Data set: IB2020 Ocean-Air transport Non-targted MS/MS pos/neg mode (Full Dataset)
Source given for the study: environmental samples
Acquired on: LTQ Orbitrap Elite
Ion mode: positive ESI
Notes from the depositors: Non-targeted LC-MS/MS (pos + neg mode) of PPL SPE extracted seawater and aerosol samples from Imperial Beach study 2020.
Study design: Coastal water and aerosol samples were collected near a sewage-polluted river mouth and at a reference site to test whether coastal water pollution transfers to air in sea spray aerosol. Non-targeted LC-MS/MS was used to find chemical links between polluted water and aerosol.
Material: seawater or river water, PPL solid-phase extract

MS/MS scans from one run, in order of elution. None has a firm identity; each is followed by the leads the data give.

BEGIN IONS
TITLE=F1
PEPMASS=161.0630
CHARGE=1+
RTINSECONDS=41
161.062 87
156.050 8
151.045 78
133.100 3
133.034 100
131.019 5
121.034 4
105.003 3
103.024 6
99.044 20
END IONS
Best ion formula, uncertain: C7H13O2S+. A better scan would help confirm this.

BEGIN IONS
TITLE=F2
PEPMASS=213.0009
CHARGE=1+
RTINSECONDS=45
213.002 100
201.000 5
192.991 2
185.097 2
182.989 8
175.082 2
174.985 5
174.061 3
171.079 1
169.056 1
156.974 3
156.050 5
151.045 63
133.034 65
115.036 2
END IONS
Mass differences fit CH2O to 182.989, HPO3 to 133.034.

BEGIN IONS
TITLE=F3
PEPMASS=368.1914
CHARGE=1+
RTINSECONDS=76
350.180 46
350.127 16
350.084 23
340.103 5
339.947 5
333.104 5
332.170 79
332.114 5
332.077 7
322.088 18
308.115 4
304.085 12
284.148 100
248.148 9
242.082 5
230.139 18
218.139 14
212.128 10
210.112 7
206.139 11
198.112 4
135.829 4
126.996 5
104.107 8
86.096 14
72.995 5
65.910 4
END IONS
Likely formula C15H29NO9 ([M+H]+, ion C15H30NO9+). A better scan would help confirm this.
Peaks:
- 350.180 C15H28NO8+ loss of H2O
- 332.170 C15H26NO7+ loss of 2 H2O
- 284.148 C14H22NO5+ loss of CH8O4
- 248.148 C11H22NO5+
- 218.139 C10H20NO4+
- 198.112 C10H16NO3+
- 104.107 C5H14NO+
- 86.096 C5H12N+

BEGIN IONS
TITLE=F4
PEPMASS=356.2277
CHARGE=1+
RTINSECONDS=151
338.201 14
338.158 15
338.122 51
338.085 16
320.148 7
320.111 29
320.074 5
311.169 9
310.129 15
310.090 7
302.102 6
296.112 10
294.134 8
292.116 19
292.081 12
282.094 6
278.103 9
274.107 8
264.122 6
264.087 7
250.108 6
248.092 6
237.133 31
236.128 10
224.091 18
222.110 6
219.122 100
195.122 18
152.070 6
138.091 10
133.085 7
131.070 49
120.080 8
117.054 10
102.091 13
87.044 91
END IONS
Likely formula C15H30O8 ([M+NH4]+, ion C15H34NO8+).

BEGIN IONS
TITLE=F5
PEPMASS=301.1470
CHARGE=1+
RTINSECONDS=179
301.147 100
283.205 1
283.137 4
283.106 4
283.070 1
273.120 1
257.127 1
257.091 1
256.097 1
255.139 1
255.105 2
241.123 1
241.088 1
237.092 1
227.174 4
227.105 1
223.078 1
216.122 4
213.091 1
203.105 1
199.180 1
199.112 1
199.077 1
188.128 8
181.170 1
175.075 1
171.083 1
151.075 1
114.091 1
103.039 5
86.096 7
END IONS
Mass differences fit C2H6O to 255.105. Low-mass fragments fit 151.075 C9H11O2+, 114.091 C6H12NO+, 103.039 C4H7O3+, 86.096 C5H12N+.

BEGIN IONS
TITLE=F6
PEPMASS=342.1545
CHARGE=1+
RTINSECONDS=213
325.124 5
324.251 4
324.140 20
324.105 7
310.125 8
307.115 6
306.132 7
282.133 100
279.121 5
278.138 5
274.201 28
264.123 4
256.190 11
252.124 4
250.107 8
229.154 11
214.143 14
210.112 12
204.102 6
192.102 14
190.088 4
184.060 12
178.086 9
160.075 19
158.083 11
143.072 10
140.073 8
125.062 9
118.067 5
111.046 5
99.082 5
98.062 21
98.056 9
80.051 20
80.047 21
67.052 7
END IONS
Ion formula C16H24NO7+; adduct and structure open. A better scan would help confirm this.
Peaks:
- 306.132 C16H20NO5+ loss of 2 H2O
- 282.133 C14H20NO5+ loss of C2H4O2
- 279.121 C15H19O5+ loss of CH5NO2
- 278.138 C15H20NO4+ loss of CH2O2 + H2O
- 250.107 C13H16NO4+ loss of C3H8O3
- 214.143 C11H20NO3+
- 210.112 C11H16NO3+
- 204.102 C12H14NO2+
- 192.102 C11H14NO2+
- 184.060 C8H10NO4+
- 178.086 C10H12NO2+
- 160.075 C10H10NO+

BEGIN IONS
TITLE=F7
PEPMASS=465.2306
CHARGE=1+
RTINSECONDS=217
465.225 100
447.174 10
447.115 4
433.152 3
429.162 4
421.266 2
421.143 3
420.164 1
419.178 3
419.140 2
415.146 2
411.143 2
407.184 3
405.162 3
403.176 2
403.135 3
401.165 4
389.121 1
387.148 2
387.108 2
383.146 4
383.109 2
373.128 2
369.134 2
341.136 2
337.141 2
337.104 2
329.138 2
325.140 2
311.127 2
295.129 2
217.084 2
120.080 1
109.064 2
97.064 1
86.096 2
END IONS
Low-mass fragments fit 120.080 C8H10N+, 109.064 C7H9O+, 97.064 C6H9O+, 86.096 C5H12N+.

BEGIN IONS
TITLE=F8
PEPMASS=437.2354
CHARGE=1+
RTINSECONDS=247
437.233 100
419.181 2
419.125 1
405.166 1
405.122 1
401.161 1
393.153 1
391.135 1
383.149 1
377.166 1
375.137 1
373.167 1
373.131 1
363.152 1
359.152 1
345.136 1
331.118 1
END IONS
Ion formula C18H38NaO10+; adduct and structure open. This ion alone may not settle the call.

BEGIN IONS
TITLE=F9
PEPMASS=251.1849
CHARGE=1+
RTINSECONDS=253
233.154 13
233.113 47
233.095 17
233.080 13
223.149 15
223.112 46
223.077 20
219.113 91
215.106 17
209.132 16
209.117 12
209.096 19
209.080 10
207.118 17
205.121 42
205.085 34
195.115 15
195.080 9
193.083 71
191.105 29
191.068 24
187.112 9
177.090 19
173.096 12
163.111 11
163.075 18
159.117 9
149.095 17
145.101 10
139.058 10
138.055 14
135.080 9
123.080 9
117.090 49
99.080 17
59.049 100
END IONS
Ion formula C12H27O5+; adduct and structure open. A better scan would help confirm this.

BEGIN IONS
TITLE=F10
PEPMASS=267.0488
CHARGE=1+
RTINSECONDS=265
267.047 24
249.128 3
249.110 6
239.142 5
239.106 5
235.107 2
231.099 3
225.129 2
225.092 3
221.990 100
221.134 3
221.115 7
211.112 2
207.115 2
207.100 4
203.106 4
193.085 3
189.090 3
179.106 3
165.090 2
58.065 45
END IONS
[M+H]+ of C12H15BrN2; best candidate, uncertain: 5-Bromo-DMT, CN(C)CCc1c[nH]c2ccc(Br)cc12. Likely class: Indoles and derivatives.
Peaks:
- 267.047 precursor
- 221.990 C10H9BrN+ loss of C2H7N
- 58.065 C3H8N+
Possible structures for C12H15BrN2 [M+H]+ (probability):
- 5-Bromo-DMT, CN(C)CCc1c[nH]c2ccc(Br)cc12, p=0.52
- 2-(6-bromo-1H-indol-3-yl)-N,N-dimethylethanamine, CN(C)CCc1c[nH]c2cc(Br)ccc12, p=0.10
- something else, p=0.38

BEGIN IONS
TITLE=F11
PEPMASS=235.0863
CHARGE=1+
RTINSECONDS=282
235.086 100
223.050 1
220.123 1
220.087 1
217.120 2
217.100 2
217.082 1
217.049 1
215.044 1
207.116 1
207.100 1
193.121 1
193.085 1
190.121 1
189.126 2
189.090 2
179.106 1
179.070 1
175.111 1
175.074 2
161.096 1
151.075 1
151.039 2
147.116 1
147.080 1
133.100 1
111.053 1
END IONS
Low-mass fragments fit 147.116 C11H15+, 133.100 C10H13+.

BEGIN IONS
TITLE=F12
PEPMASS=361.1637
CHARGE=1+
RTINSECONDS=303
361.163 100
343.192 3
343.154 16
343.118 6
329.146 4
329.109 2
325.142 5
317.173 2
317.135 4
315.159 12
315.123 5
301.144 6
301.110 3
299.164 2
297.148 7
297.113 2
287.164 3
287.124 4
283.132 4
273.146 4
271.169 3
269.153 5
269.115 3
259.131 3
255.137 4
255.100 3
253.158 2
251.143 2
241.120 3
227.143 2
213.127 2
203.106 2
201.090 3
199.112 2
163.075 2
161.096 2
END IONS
Likely formula C20H24O6 ([M+H]+, ion C20H25O6+).

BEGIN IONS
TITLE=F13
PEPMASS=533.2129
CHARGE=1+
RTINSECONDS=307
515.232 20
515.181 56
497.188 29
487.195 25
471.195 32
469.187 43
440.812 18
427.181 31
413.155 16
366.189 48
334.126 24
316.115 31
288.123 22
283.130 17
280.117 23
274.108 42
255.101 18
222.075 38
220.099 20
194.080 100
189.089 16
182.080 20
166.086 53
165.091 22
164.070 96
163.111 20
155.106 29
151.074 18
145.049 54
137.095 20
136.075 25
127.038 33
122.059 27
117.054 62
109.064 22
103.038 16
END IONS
Likely formula C26H32N2O10 ([M+H]+, ion C26H33N2O10+). A better scan would help confirm this.
Peaks:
- 497.188 C26H29N2O8+ loss of 2 H2O
- 427.181 C20H29NO9+•
- 413.155 C18H25N2O9+
- 366.189 C19H28NO6+
- 334.126 C17H20NO6+
- 316.115 C14H20O8+•
- 288.123 C16H18NO4+
- 280.117 C14H18NO5+
- 274.108 C18H14N2O+•
- 255.101 C16H15O3+
- 222.075 C11H12NO4+
- 220.099 C15H12N2+•
- 194.080 C10H12NO3+
- 182.080 C9H12NO3+
- 166.086 C9H12NO2+
- 165.091 C10H13O2+
- 164.070 C9H10NO2+
- 163.111 C11H15O+
- 155.106 C9H15O2+
- 151.074 C9H11O2+
- 145.049 C6H9O4+
- 137.095 C9H13O+
- 136.075 C8H10NO+
- 127.038 C6H7O3+
- 122.059 C7H8NO+
- 117.054 C5H9O3+
- 109.064 C7H9O+
- 103.038 C4H7O3+
Possible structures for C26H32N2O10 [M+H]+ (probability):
- COC(=O)CN(CC(=O)OC)c1ccccc1OCCOc1ccccc1N(CC(=O)OC)CC(=O)OC, p=0.29
- something else, p=0.71

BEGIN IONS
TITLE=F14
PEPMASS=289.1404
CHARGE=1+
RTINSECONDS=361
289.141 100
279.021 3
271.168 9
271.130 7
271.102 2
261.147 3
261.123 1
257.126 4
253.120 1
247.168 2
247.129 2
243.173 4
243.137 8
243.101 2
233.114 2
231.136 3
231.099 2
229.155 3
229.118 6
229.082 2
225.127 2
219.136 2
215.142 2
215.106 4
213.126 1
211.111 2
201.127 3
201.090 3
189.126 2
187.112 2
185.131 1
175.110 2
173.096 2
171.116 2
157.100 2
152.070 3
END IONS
Best ion formula, uncertain: C15H22NaO4+.
Peaks:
- 289.141 precursor
- 271.130 C15H20NaO3+ loss of H2O
- 247.129 C13H20NaO3+ loss of C2H2O
- 233.114 C12H18NaO3+ loss of C3H4O
- 231.136 C15H19O2+ loss of H3NaO2
- 231.099 C12H16NaO3+ loss of C3H6O
- 229.082 C12H14NaO3+ loss of C3H8O
- 215.142 C15H19O+ loss of H3NaO3
- 215.106 C14H15O2+ loss of CH7NaO2
- 213.126 C15H17O+ loss of H5NaO3
- 211.111 C15H15O+ loss of H7NaO3
- 201.127 C14H17O+ loss of CH5NaO3
- 201.090 C13H13O2+ loss of C2H9NaO2
- 189.126 C13H17O+
- 185.131 C14H17+
- 175.110 C12H15O+
- 173.096 C12H13O+
- 171.116 C13H15+
- 157.100 C12H13+

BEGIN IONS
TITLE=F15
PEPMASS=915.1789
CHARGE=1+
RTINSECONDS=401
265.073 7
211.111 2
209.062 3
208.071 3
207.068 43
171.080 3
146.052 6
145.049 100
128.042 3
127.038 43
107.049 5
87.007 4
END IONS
Low-mass fragments fit 145.049 C6H9O4+, 127.038 C6H7O3+, 107.049 C7H7O+.

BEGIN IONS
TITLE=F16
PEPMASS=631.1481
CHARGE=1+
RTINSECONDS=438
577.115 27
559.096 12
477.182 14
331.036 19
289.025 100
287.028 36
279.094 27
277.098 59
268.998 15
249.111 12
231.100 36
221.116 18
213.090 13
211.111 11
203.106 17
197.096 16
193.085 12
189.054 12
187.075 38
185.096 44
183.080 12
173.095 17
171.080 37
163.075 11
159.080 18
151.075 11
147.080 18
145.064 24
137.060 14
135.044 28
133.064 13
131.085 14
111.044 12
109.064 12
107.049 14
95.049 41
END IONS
Mass differences fit 3 H2O to 577.115. Low-mass fragments fit 131.085 C10H11+, 111.044 C6H7O2+, 109.064 C7H9O+, 107.049 C7H7O+, 95.049 C6H7O+. Formula candidates: C20H32N4O17P+ (score 0.08, explains 100%).
